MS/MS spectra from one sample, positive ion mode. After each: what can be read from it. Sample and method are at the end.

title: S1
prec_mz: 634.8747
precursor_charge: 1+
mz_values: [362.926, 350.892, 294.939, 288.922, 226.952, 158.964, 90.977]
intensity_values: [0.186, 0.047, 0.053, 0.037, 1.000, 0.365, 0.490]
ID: Likely inorganic or metal-containing ion. It comes off at 15.5 min.

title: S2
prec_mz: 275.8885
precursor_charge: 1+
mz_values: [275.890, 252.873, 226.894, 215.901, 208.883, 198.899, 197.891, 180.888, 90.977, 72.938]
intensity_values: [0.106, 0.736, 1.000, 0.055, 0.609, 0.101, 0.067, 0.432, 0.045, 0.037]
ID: Likely inorganic or metal-containing ion. It comes off at 16.0 min.

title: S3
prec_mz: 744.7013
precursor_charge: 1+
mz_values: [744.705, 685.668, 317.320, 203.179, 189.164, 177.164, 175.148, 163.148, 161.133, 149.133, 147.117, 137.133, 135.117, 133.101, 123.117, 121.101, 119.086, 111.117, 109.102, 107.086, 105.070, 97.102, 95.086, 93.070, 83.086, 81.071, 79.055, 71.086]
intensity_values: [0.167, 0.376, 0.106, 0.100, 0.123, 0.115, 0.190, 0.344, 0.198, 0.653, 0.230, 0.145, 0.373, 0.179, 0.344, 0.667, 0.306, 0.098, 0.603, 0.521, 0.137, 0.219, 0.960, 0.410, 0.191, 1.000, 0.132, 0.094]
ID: Candidate ion formulas, none certain: C52H90NO+ 0.73. Under C52H90NO+: assigned ions: 685.668 C50H85+, 189.164 C14H21+, 177.164 C13H21+, 175.148 C13H19+, 163.148 C12H19+, 161.133 C12H17+, 149.133 C11H17+, 147.117 C11H15+, 137.133 C10H17+, 135.117 C10H15+, 133.101 C10H13+, 123.117 C9H15+, 121.101 C9H13+, 119.086 C9H11+, 111.117 C8H15+, 109.102 C8H13+, 107.086 C8H11+, 105.070 C8H9+, 97.102 C7H13+, 95.086 C7H11+, 93.070 C7H9+, 83.086 C6H11+, 81.071 C6H9+, 79.055 C6H7+, 71.086 C5H11+. It comes off at 15.2 min.

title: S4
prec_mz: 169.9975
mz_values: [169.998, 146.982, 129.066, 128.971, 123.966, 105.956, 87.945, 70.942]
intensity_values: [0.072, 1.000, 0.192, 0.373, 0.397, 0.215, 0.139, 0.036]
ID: Likely inorganic or metal-containing ion. It comes off at 15.7 min.

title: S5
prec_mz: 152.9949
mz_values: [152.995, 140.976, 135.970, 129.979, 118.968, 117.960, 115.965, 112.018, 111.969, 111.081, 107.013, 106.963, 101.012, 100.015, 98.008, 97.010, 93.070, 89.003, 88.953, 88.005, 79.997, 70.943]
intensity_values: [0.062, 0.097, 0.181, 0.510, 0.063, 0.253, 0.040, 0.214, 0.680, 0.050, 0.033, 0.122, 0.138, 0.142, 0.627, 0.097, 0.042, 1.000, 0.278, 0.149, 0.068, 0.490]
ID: Likely inorganic or metal-containing ion. This scan alone may not settle the call. It comes off at 15.7 min.

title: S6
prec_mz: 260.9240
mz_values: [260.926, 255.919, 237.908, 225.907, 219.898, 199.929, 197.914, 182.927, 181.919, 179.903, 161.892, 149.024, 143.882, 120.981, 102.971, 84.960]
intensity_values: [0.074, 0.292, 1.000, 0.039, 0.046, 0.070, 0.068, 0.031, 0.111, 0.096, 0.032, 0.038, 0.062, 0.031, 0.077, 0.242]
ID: Likely inorganic or metal-containing ion. It comes off at 15.9 min.

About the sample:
Instrument: Q Exactive
Run type: blank
Data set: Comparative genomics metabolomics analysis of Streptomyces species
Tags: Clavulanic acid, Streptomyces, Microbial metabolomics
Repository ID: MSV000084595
